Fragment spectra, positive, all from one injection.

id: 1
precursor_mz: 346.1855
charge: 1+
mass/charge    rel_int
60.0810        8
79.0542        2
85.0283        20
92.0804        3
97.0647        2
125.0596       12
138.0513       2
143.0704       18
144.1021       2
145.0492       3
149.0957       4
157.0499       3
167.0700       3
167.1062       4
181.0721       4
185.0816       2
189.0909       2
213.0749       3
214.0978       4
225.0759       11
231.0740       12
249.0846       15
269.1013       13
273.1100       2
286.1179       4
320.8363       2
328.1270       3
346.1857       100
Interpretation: Tentative composition C16H28NO7+. (p = 0.80). Retention time: 8.0 min.
Assigned peaks: 60.0810: C3H10N+ | 79.0542: C6H7+ | 85.0283: C4H5O2+ | 97.0647: C6H9O+ | 125.0596: C7H9O2+ | 143.0704: C7H11O3+ | 144.1021: C7H14NO2+ | 145.0492: C6H9O4+ | 149.0957: C10H13O+ | 157.0499: C7H9O4+ | 167.0700: C9H11O3+ | 167.1062: C10H15O2+ | 185.0816: C9H13O4+ | 189.0909: C12H13O2+ | 213.0749: C10H13O5+ | 214.0978: C14H14O2+• | 231.0740: C9H13NO6+• | 269.1013: C13H17O6+ loss of C3H11NO | 346.1857: C16H28NO7+ (precursor)

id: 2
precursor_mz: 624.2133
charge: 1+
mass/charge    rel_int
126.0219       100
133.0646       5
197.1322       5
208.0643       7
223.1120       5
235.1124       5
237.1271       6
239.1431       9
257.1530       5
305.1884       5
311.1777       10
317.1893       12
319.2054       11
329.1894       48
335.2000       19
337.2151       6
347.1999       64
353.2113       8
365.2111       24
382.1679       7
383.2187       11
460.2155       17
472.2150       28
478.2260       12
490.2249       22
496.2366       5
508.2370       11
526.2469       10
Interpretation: Likely formula C26H41NO12S2 ([M+H]+, ion C26H42NO12S2+). (p = 0.81). Retention time: 7.9 min.
Assigned peaks: 126.0219: C2H8NO3S+ | 133.0646: C9H9O+ | 197.1322: C15H17+ | 208.0643: C7H14NO4S+ | 223.1120: C16H15O+ | 235.1124: C17H15O+ | 237.1271: C17H17O+ | 239.1431: C17H19O+ | 257.1530: C17H21O2+ | 317.1893: C23H25O+ | 319.2054: C23H27O+ | 329.1894: C24H25O+ | 335.2000: C23H27O2+ | 337.2151: C23H29O2+ | 347.1999: C24H27O2+ | 353.2113: C23H29O3+ | 365.2111: C24H29O3+ | 382.1679: C19H28NO5S+ | 460.2155: C25H34NO5S+ | 478.2260: C25H36NO6S+ | 508.2370: C22H38NO12+ | 526.2469: C26H40NO8S+ loss of H2O4S

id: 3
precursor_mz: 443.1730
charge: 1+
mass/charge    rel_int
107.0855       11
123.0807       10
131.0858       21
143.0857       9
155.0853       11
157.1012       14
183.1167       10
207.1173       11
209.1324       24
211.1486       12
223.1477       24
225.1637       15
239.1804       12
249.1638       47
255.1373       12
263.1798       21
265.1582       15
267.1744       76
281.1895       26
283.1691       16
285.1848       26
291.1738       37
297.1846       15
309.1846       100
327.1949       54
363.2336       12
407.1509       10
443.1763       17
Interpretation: Tentative composition C21H31O8S+. This scan alone may not settle the call. (p = 0.73). Retention time: 8.0 min.
Assigned peaks: 107.0855: C8H11+ | 123.0807: C8H11O+ | 131.0858: C10H11+ | 143.0857: C11H11+ | 155.0853: C12H11+ | 157.1012: C12H13+ | 183.1167: C14H15+ | 207.1173: C16H15+ | 209.1324: C16H17+ | 211.1486: C16H19+ | 223.1477: C17H19+ | 225.1637: C17H21+ | 239.1804: C18H23+ | 249.1638: C19H21+ | 255.1373: C17H19O2+ | 263.1798: C20H23+ | 265.1582: C19H21O+ | 267.1744: C19H23O+ | 281.1895: C20H25O+ | 283.1691: C19H23O2+ | 285.1848: C19H25O2+ | 297.1846: C20H25O2+ | 407.1509: C21H27O6S+ loss of 2 H2O | 443.1763: C21H31O8S+ (precursor)

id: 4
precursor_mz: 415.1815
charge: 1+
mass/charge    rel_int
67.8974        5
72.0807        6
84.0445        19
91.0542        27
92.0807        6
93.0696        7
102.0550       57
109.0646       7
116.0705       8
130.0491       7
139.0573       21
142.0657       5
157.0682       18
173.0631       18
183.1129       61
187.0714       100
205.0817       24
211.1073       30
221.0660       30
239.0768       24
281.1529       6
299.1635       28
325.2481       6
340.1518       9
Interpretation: Low-mass fragments fit 116.0705 C5H10NO2+, 109.0646 C7H9O+, 102.0550 C4H8NO2+, 93.0696 C7H9+, 91.0542 C7H7+, 84.0445 C4H6NO+, 72.0807 C4H10N+. Possible markers: 91.0542 (benzyl or tropylium), 84.0445 (glutamate or glutamine fragment). No confident formula. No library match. Retention time: 7.9 min.

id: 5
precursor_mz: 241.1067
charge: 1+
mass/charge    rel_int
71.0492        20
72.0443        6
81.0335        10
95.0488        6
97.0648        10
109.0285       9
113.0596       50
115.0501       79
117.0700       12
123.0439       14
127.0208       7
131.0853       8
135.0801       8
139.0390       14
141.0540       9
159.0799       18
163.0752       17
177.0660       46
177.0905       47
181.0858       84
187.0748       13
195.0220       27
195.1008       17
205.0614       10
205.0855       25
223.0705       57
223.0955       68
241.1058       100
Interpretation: Likely formula C12H16O5 ([M+H]+, ion C12H17O5+). (p = 0.82). Retention time: 7.9 min.
Structure candidates for C12H16O5 [M+H]+, most likely first: 2-carboxyethyl-5-furanpentanoic acid, O=C(O)CCCCc1ccc(CCC(=O)O)o1: 0.36 | O=C(O)CC1CCC2OC3CC2(CC2OC23)O1: 0.06 | O=C(O)CC1CCC2OC3CC2(CCC3=O)O1: 0.04 | not listed: 0.54
Assigned peaks: 71.0492: C4H7O+ | 81.0335: C5H5O+ | 95.0488: C6H7O+ | 97.0648: C6H9O+ | 109.0285: C6H5O2+ | 113.0596: C6H9O2+ | 117.0700: C9H9+ | 123.0439: C7H7O2+ | 131.0853: C10H11+ | 135.0801: C9H11O+ | 139.0390: C7H7O3+ | 141.0540: C7H9O3+ | 159.0799: C11H11O+ loss of CH6O4 | 163.0752: C10H11O2+ loss of C2H6O3 | 177.0905: C11H13O2+ loss of CH2O2 + H2O | 181.0858: C10H13O3+ loss of C2H4O2 | 187.0748: C12H11O2+ loss of 3 H2O | 195.1008: C11H15O3+ loss of CH2O2 | 205.0855: C12H13O3+ loss of 2 H2O | 223.0955: C12H15O4+ loss of H2O | 241.1058: C12H17O5+ (precursor)

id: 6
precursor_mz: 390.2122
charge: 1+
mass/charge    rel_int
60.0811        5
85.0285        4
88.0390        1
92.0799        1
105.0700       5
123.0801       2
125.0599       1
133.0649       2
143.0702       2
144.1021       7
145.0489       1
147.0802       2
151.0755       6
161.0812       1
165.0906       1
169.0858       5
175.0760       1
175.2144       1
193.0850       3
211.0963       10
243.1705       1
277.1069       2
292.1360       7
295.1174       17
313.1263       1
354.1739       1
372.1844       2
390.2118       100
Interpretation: Low-mass fragments fit 144.1021 C7H14NO2+, 143.0702 C7H11O3+, 125.0599 C7H9O2+, 123.0801 C8H11O+, 105.0700 C8H9+, 88.0390 C3H6NO2+, 85.0285 C4H5O2+, 60.0811 C3H10N+. Possible markers: 85.0285 (the acylcarnitine marker). No confident formula. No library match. Retention time: 8.0 min.

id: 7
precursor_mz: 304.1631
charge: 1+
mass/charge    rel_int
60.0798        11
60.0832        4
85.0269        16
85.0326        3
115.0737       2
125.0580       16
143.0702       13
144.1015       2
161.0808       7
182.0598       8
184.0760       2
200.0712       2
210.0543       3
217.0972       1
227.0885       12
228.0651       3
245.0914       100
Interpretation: Low-mass fragments fit 143.0702 C7H11O3+. No confident formula. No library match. Retention time: 8.1 min.

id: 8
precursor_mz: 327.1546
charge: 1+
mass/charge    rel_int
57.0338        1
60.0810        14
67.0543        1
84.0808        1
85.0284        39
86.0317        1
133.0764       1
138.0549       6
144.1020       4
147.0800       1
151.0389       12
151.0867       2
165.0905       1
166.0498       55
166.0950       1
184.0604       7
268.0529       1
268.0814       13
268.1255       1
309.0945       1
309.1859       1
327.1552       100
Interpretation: Likely formula C15H22N2O6 ([M+H]+, ion C15H23N2O6+). (p = 0.74). Retention time: 7.9 min.
Assigned peaks: 60.0810: C3H10N+ | 85.0284: C4H5O2+ | 138.0549: C7H8NO2+ | 144.1020: C7H14NO2+ | 151.0389: C8H7O3+ | 166.0498: C8H8NO3+ | 184.0604: C8H10NO4+ | 268.0814: C12H14NO6+ loss of C3H9N | 327.1552: C15H23N2O6+ (precursor)

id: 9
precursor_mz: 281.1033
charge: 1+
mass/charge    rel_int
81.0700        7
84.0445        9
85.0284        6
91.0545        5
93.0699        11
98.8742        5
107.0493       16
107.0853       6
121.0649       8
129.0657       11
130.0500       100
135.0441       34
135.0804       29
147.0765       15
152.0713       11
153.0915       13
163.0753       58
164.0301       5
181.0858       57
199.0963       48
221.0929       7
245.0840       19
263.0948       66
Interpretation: Low-mass fragments fit 153.0915 C9H13O2+, 135.0804 C9H11O+, 129.0657 C5H9N2O2+, 121.0649 C8H9O+, 107.0853 C8H11+, 107.0493 C7H7O+, 93.0699 C7H9+, 85.0284 C4H5O2+, 84.0445 C4H6NO+, 81.0700 C6H9+. No confident formula. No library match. Retention time: 8.1 min.

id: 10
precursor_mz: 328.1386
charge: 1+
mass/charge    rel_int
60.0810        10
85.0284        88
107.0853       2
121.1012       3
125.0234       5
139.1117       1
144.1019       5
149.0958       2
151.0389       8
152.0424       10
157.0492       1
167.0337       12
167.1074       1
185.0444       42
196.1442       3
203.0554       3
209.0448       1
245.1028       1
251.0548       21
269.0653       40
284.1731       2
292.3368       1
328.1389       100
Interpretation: Likely formula C15H21NO7 ([M+H]+, ion C15H22NO7+). (p = 0.82). Retention time: 8.0 min.
Structure candidates for C15H21NO7 [M+H]+, most likely first: C[N+](C)(C)CC(CC(=O)[O-])OC(=O)CCc1ccc(C(=O)O)o1 (in silico): 0.15 | C[N+](C)(C)CC(CC(=O)[O-])OC(=O)CCc1c(O)occc1=O (in silico): 0.04 | not listed: 0.81
Assigned peaks: 60.0810: C3H10N+ | 85.0284: C4H5O2+ | 125.0234: C6H5O3+ | 144.1019: C7H14NO2+ | 151.0389: C8H7O3+ | 167.0337: C8H7O4+ | 185.0444: C8H9O5+ | 251.0548: C12H11O6+ loss of C3H11NO | 269.0653: C12H13O7+ loss of C3H9N | 328.1389: C15H22NO7+ (precursor)

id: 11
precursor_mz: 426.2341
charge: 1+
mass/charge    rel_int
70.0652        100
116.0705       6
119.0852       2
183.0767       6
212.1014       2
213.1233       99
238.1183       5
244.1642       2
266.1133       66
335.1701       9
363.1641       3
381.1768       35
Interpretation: Likely formula C19H31N5O6 ([M+H]+, ion C19H32N5O6+). (p = 0.73). Retention time: 8.1 min.
Assigned peaks: 70.0652: C4H8N+ | 116.0705: C5H10NO2+ | 183.0767: C8H11N2O3+ | 213.1233: C10H17N2O3+ | 238.1183: C11H16N3O3+ | 266.1133: C12H16N3O4+ | 335.1701: C16H23N4O4+ loss of C3H9NO2 | 381.1768: C17H25N4O6+ loss of C2H7N

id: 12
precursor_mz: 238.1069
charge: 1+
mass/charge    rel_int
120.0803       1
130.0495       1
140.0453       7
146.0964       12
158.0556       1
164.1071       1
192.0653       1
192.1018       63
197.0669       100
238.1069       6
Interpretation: Composition C12H16NO4+; not identified further. Retention time: 7.9 min.

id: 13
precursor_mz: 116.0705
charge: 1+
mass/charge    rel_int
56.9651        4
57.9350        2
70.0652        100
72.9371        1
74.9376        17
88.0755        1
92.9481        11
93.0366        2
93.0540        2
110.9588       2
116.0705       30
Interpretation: Likely Proline, O=C(O)C1CCCN1 or a close isomer (C5H9NO2, [M+H]+). (p = 0.87). Retention time: 8.0 min.
Structure candidates for C5H9NO2 [M+H]+, most likely first: Proline, O=C(O)C1CCCN1: 0.48 | not listed: 0.52
Assigned peaks: 70.0652: C4H8N+ loss of CH2O2 | 116.0705: C5H10NO2+ (precursor)

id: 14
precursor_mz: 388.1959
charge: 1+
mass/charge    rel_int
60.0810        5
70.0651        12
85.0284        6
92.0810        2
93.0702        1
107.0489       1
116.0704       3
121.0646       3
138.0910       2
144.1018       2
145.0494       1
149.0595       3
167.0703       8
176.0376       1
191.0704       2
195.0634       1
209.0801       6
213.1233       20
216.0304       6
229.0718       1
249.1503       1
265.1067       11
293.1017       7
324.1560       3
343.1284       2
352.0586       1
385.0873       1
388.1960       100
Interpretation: Low-mass fragments fit 144.1018 C7H14NO2+, 138.0910 C8H12NO+, 121.0646 C8H9O+, 116.0704 C5H10NO2+, 107.0489 C7H7O+, 93.0702 C7H9+, 85.0284 C4H5O2+, 70.0651 C4H8N+, 60.0810 C3H10N+. Possible markers: 85.0284 (the acylcarnitine marker), 70.0651 (proline immonium). No confident formula. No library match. Retention time: 7.9 min.

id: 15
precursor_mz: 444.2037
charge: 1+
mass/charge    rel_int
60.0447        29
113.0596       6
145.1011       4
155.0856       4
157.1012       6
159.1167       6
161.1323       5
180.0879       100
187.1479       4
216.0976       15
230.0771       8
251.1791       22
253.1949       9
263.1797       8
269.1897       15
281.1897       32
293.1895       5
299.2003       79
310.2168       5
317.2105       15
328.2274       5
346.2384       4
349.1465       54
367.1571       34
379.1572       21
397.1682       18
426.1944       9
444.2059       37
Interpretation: Low-mass fragments fit 159.1167 C12H15+, 157.1012 C12H13+, 113.0596 C6H9O2+, 60.0447 C2H6NO+. No confident formula. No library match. Retention time: 7.9 min.

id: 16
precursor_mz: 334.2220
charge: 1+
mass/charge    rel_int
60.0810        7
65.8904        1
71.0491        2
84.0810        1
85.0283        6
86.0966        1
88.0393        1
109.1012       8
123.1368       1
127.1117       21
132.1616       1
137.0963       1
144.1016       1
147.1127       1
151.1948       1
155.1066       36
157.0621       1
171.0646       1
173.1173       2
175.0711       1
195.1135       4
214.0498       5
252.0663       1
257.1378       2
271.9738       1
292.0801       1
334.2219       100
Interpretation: Ranked ion formulas (unconfirmed): C16H32NO6+ (score 0.66, explains 73%). Assuming C16H32NO6+: fragment formulas: 257.1378 C13H21O5+, 173.1173 C9H17O3+, 155.1066 C9H15O2+, 127.1117 C8H15O+, 109.1012 C8H13+, 85.0283 C4H5O2+, 71.0491 C4H7O+. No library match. Retention time: 8.0 min.

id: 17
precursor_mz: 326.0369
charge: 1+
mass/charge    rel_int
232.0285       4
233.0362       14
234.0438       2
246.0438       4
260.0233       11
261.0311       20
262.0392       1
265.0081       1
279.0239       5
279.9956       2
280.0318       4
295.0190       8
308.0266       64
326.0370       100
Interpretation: Likely Urothion, CSc1c(C(O)CO)sc2nc3nc(N)[nH]c(=O)c3nc12 (C11H11N5O3S2, [M+H]+). (p = 0.77). Retention time: 8.1 min.
Structure candidates for C11H11N5O3S2 [M+H]+, most likely first: Urothion, CSc1c(C(O)CO)sc2nc3nc(N)[nH]c(=O)c3nc12: 0.77 | not listed: 0.23
Assigned peaks: 232.0285: C9H6N5OS+ loss of C2H6O2S | 233.0362: C9H7N5OS+• | 246.0438: C10H8N5OS+ loss of CH4O2S | 260.0233: C10H6N5O2S+ loss of CH6OS | 261.0311: C10H7N5O2S+• | 280.0318: C10H10N5OS2+ loss of CH2O2 | 295.0190: C10H9N5O2S2+• | 308.0266: C11H10N5O2S2+ loss of H2O | 326.0370: C11H12N5O3S2+ (precursor)

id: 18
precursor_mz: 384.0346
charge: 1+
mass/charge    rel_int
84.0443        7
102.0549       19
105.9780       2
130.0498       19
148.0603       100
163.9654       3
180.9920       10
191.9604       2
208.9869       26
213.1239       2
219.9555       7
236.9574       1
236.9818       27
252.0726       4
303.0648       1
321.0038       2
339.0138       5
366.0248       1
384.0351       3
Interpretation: Low-mass fragments fit 130.0498 C5H8NO3+, 102.0549 C4H8NO2+, 84.0443 C4H6NO+. Ranked ion formulas (unconfirmed): C10H16N3O9P2+ (score 0.15, explains 88%); C10H14N3O11S+ (score 0.09, explains 86%). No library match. Retention time: 8.0 min.

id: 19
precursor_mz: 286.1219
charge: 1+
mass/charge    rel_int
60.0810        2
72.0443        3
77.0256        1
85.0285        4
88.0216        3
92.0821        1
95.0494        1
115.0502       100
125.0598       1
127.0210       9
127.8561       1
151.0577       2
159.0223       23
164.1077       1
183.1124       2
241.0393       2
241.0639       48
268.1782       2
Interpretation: Tentative composition C12H20N3O3S+. (p = 0.52). Retention time: 7.9 min.
Assigned peaks: 115.0502: C4H7N2O2+ | 127.0210: C6H7OS+ | 159.0223: C5H7N2O2S+ | 241.0639: C10H13N2O3S+ loss of C2H7N

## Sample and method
Species: Homo sapiens
This injection: method: LC-MS/MS positive, data-dependent MS2 setting IE0; material: meconium
Title: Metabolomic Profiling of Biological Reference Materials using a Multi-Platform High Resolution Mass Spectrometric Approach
